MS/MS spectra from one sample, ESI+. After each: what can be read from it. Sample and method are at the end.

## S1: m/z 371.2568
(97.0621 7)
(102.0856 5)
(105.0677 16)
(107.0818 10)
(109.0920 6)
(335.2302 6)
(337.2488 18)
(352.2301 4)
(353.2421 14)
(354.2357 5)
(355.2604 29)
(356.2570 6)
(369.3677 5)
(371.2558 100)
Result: Tentative composition C24H35O3+. The call may need more than this one scan. Eluted at 21.6 min.

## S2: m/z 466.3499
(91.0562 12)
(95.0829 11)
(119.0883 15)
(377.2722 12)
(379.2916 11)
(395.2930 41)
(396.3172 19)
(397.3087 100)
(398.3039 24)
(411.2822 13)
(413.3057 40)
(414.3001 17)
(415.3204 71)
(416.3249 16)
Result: Tentative composition C27H48NO5+. Eluted at 20.8 min.

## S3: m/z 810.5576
(121.0656 6) <C8H9O+>
(147.0796 6) <C10H11O+>
(291.2408 7)
(323.1926 5)
(355.2510 10)
(361.2786 4)
(371.2822 16)
(399.1292 6) <C18H23O10+>
(529.3349 4)
(759.5272 4)
(793.5278 19) <C41H77O14+ loss of NH3>
(794.5359 30)
(795.5486 7)
(810.5470 100) <precursor>
Result: Tentative composition C41H80NO14+. A better scan would help confirm this. Eluted at 25.0 min.

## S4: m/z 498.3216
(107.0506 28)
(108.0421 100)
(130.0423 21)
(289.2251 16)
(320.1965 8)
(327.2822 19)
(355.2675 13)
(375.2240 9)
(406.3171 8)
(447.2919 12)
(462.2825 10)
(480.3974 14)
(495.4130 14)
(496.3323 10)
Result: No formula scored well. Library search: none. Eluted at 24.4 min.

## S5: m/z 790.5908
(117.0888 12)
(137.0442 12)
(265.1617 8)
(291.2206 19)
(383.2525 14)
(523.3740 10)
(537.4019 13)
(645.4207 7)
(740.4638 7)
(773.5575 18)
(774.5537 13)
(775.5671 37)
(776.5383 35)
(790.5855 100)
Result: Mass differences fit NH3 to 773.5575. No formula scored well. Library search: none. Eluted at 23.0 min.

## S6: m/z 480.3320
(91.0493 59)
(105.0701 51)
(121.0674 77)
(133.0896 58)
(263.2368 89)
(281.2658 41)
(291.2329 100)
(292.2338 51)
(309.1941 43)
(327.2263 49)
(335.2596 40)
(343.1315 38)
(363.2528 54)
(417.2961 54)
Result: No formula scored well. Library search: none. Eluted at 24.9 min.

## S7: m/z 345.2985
(95.0828 25)
(97.0976 11)
(107.0812 3)
(109.1061 12)
(110.1059 6)
(111.1183 4)
(123.1175 6) <C9H15+>
(271.2603 8) <C17H35O2+ loss of C3H6O2>
(289.0325 4)
(327.2906 100) <C20H39O3+ loss of H2O>
(327.8016 3)
(328.2859 28)
(343.2191 4)
Result: Tentatively the lipid MG 17:0 (C20H40O4, [M+H]+). Eluted at 24.0 min.

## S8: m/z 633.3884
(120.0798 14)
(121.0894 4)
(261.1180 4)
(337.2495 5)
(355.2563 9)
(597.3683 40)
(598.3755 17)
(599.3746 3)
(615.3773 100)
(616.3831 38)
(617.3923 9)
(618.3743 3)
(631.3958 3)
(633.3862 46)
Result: Mass differences fit H2O to 615.3773, 2 H2O to 597.3683. Formula candidates: C38H53N2O6+ (85% of fragment height); C36H54N2NaO6+ (85% of fragment height). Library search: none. Eluted at 22.8 min.

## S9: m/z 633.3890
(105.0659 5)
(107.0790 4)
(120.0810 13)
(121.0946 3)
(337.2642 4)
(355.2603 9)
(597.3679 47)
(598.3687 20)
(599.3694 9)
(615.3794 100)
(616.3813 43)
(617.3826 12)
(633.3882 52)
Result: Mass differences fit H2O to 615.3794, 2 H2O to 597.3679. No formula scored well. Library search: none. Eluted at 22.7 min.

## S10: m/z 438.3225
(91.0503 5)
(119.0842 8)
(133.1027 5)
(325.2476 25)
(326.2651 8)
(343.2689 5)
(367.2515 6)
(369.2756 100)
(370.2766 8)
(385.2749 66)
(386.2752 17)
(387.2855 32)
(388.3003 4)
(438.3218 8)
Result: Composition C25H44NO5+; not identified further. Eluted at 20.3 min.

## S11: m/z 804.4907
(105.0679 43) <C8H9+>
(106.0694 18)
(298.1019 8)
(305.1446 7)
(373.2042 12) <C15H33O10+>
(429.3215 8) <C24H45O6+>
(430.1989 7) <C27H28NO4+>
(744.4324 8) <C41H62NO11+ loss of C3H8O>
(755.4089 7)
(787.4552 11) <C44H67O12+ loss of NH3>
(788.4610 27) <C43H66NO12+ loss of CH4>
(789.4673 8)
(790.4406 10)
(804.4836 100) <precursor>
Result: Tentative composition C44H70NO12+. Eluted at 23.8 min.
Possible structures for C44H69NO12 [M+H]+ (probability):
  Antibiotic X-14667A, COC(C(C)C(=O)O)C(C)C1OC2(CCC(C)(C3CCC(C)(C4OC(C5OC(O)(COC(=O)NCCc6ccccc6)C(C)CC5C)CC4C)O3)O2)CC(O)C1C 0.38
  COC(C(C)C(=O)O)C(C)C1OC2(CCC(C)(C3CCC(C)(C4OC(C5OC(O)(COC(=O)NC(C)c6ccccc6)C(C)CC5C)CC4C)O3)O2)CC(O)C1C 0.07
  COC(C(C)C(=O)O)C(C)C1OC2(CCC(C)(C3CCC(C)(C4OC(C5OC(O)(COC(=O)NCc6ccc(C)cc6)C(C)CC5C)CC4C)O3)O2)CC(O)C1C 0.04
  other 0.51

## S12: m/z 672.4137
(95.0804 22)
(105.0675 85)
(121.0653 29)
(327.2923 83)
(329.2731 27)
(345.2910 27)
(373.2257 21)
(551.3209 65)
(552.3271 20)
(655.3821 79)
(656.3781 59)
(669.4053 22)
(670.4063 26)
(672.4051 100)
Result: Mass differences fit NH3 to 655.3821. No formula scored well. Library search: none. Eluted at 24.1 min.

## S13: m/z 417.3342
(97.0553 21)
(105.0682 17) <C8H9+>
(107.0822 12)
(109.0634 25) <C7H9O+>
(123.0838 9)
(269.1883 20)
(299.2484 9)
(302.1004 24)
(325.2531 11)
(363.2990 8) <C27H39+ loss of 3 H2O>
(381.3142 70) <C27H41O+ loss of 2 H2O>
(382.3109 19)
(399.3249 23) <C27H43O2+ loss of H2O>
(417.3328 100) <precursor>
Result: Tentative composition C27H45O3+. Eluted at 21.8 min.
Possible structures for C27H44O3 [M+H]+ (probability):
  Secalciferol, C=C1CCC(O)CC1=CC=C1CCCC2(C)C1CCC2C(C)CCC(O)C(C)(C)O 0.32
  Tacalcitol, C=C1C(=CC=C2CCCC3(C)C2CCC3C(C)CCC(O)C(C)C)CC(O)CC1O 0.16
  CC(C)CC=CC(C)C1CCC2C3=CC(O)C4(O)CC(O)CCC4(C)C3CCC21C 0.03
  other 0.49

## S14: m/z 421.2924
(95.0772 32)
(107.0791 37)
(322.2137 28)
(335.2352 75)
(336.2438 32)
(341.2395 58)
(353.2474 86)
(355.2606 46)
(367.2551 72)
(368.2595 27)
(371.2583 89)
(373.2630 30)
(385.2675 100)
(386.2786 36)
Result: Mass differences fit 2 H2O to 385.2675, 3 H2O to 367.2551. No formula scored well. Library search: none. Eluted at 22.1 min.

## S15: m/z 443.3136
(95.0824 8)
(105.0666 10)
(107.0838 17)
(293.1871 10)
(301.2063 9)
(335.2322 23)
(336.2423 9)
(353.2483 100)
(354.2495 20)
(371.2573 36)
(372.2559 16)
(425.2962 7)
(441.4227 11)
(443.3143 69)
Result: Tentative composition C26H44NaO4+. Eluted at 21.9 min.

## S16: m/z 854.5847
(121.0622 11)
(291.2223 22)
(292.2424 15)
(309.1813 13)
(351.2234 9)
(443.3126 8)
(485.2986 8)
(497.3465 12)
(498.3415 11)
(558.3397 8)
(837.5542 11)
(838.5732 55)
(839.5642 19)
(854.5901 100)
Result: Tentative composition C43H84NO15+. The call may need more than this one scan. Eluted at 25.0 min.

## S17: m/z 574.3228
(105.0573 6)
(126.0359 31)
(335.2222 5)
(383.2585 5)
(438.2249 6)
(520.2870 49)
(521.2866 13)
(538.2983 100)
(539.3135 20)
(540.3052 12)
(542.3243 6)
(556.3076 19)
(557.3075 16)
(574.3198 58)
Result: Mass differences fit H2O to 556.3076, 2 H2O to 538.2983, 3 H2O to 520.2870. No formula scored well. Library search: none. Eluted at 22.9 min.

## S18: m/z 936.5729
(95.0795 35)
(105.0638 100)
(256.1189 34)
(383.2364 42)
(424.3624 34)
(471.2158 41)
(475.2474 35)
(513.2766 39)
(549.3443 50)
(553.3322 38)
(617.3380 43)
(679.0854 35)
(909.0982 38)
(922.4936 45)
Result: Low-mass fragments fit 105.0638 C3H9N2O2+. No formula scored well. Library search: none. Eluted at 23.7 min.

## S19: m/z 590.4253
(133.0828 6)
(271.1564 6)
(291.2317 19) <C19H31O2+>
(292.2348 8)
(311.1178 5)
(317.2358 5)
(335.2602 11)
(359.2018 5) <C18H31O7+>
(447.2589 31) <C22H39O9+>
(448.2682 5)
(573.3960 100) <C31H57O9+ loss of NH3>
(574.4018 33)
(575.4024 10)
(590.4260 67) <precursor>
Result: Tentative composition C31H60NO9+. Eluted at 25.2 min.
Possible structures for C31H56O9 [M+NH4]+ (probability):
  CCCCCCCCCc1ccc(OCCOCCOCCOCCOCCOCCOCCOCCO)cc1 0.13
  CCCCCCC(C)(C)c1ccc(OCCOCCOCCOCCOCCOCCOCCOCCO)cc1 0.07
  other 0.80

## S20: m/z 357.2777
(91.0521 4) <C7H7+>
(93.0669 3)
(95.0813 6)
(105.0686 14) <C8H9+>
(107.0849 12) <C8H11+>
(109.1032 5)
(119.0847 7) <C9H11+>
(121.1001 5) <C9H13+>
(133.1021 4) <C10H13+>
(147.1154 3) <C11H15+>
(275.1978 8) <C18H27O2+ loss of C6H10>
(321.2578 3) <C24H33+ loss of 2 H2O>
(339.2646 4) <C24H35O+ loss of H2O>
(357.2782 100) <precursor>
Result: Tentative composition C24H37O2+. Eluted at 19.9 min.

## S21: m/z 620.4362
(105.0657 2)
(121.0687 4)
(133.0833 4)
(277.2213 5)
(309.2002 3)
(321.2379 8) <C20H33O3+>
(491.2821 20) <C24H43O10+>
(559.3877 4) <C30H55O9+ loss of C2H7NO>
(603.4101 69) <C32H59O10+ loss of NH3>
(604.4085 29) <C31H58NO10+ loss of CH4>
(605.4044 9)
(617.3375 4)
(618.3594 2)
(620.4360 100) <precursor>
Result: Tentative composition C32H62NO10+. Eluted at 23.7 min.

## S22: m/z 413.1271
(329.1142 2)
(340.1112 4) <C26H14N+ loss of C2H3NO2>
(341.1203 5)
(355.1164 4)
(356.1273 4)
(366.1133 3)
(367.1223 9) <C27H15N2+ loss of CH2O2>
(368.1230 7)
(369.1274 3)
(384.1107 3)
(394.1113 3)
(395.1176 14) <C28H15N2O+ loss of H2O>
(396.1204 4)
(413.1265 100) <precursor>
Result: Tentative composition C28H17N2O2+. Eluted at 24.6 min.

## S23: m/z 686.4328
(95.0816 3)
(109.1026 3)
(127.0365 4) <C6H7O3+>
(325.1106 5) <C12H21O10+>
(327.2880 52) <C20H39O3+>
(328.2925 14)
(345.2994 100) <C20H41O4+>
(346.3032 23)
(347.3041 3)
Result: Tentative composition C32H64NO14+. Eluted at 24.0 min.

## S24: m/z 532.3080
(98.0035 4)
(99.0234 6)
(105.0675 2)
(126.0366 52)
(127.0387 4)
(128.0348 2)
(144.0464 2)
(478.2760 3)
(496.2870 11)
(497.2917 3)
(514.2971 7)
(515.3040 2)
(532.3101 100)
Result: Mass differences fit H2O to 514.2971, 2 H2O to 496.2870. Formula candidates: C30H46NO5S+ (95% of fragment height). Assuming C30H46NO5S+: fragments: 514.2971 C30H44NO4S+, 496.2870 C30H42NO3S+, 478.2760 C30H40NO2S+, 126.0366 C6H8NS+, 98.0035 C4H4NS+. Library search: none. Eluted at 20.8 min.

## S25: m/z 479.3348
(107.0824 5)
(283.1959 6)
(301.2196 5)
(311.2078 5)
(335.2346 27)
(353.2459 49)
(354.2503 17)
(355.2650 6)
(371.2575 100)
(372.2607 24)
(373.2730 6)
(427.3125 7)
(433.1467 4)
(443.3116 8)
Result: Ion C28H47O6+, likely [M+H]+ of C28H46O6; structure open. Much of the strong signal is not assigned to this ion. Eluted at 21.5 min.

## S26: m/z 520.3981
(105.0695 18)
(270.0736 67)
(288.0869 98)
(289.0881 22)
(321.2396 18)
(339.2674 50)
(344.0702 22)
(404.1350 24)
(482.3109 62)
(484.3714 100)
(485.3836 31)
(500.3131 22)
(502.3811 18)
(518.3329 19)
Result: Mass differences fit H2O to 502.3811, 2 H2O to 484.3714. No formula scored well. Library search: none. Eluted at 22.3 min.

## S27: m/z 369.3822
(324.3248 49) <C21H42NO+ loss of C2H7N>
(325.3282 10)
(369.3827 100) <precursor>
Result: [M+H]+ of C23H48N2O; probably Stearamidopropyl dimethylamine, CCCCCCCCCCCCCCCCCC(=O)NCCCN(C)C or a near isomer. Eluted at 22.0 min.
Possible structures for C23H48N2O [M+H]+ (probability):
  Stearamidopropyl dimethylamine, CCCCCCCCCCCCCCCCCC(=O)NCCCN(C)C 0.80
  other 0.20

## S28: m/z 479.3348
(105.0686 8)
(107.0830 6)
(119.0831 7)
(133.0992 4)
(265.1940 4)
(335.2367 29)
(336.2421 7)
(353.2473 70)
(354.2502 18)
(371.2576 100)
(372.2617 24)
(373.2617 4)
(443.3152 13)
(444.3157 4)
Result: Ion C28H47O6+, likely [M+H]+ of C28H46O6; structure open. Much of the strong signal is not assigned to this ion. Eluted at 21.9 min.

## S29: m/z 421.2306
(321.1446 19) <C12H27NaO6P+>
(322.1402 3)
(323.1547 1)
(353.2550 1)
(371.2581 1)
(419.2693 1)
(421.2318 100) <precursor>
Result: [M+Na]+ of C18H39O7P; best candidate, uncertain: Tri(butoxyethyl)phosphate, CCCCOCCOP(=O)(OCCOCCCC)OCCOCCCC. Eluted at 24.3 min.
Possible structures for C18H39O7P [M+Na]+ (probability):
  Tri(butoxyethyl)phosphate, CCCCOCCOP(=O)(OCCOCCCC)OCCOCCCC 0.69
  other 0.31

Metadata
Source: Bacteria (unidentified marine isolate)
Instrument: micrOTOF-Q II
Method: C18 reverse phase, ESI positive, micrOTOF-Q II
Material: bacterial culture extract
Insecticidal activity class: C
Extract: ethyl acetate
Medium: A1 liquid medium
Dataset: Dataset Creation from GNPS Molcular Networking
